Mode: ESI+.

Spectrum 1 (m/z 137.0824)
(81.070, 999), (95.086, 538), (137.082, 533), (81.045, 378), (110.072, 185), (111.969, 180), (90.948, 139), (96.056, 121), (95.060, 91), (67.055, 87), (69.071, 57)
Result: The ion is C6H9N4+. tR 0.6 min.

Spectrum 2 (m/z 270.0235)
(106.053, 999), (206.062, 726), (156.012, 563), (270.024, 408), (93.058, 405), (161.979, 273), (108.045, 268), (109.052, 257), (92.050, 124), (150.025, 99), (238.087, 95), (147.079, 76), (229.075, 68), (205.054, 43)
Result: No formula scored well. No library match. tR 4.6 min.

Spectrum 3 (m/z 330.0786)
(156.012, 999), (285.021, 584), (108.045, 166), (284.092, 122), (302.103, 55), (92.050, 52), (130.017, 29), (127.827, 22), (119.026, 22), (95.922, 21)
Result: Precursor loses C2H7N to 285.021. No formula scored well. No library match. tR 5.3 min.

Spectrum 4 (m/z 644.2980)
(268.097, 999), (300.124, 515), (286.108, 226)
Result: Formula candidates: C36H42N3O8+ 0.16. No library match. tR 9.4 min.

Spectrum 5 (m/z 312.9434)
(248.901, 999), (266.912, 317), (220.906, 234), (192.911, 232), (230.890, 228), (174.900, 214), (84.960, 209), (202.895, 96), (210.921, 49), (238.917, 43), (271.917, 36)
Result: Reads as inorganic or metal-containing ion. Confidence 0.80. tR 14.3 min.

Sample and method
MS platform: Q Exactive
Study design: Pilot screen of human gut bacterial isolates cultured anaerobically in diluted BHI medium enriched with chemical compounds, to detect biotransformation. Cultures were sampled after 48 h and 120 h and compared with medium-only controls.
Run details: method: C18 reverse phase, positive mode, Q Exactive; run type: pooled QC
Study: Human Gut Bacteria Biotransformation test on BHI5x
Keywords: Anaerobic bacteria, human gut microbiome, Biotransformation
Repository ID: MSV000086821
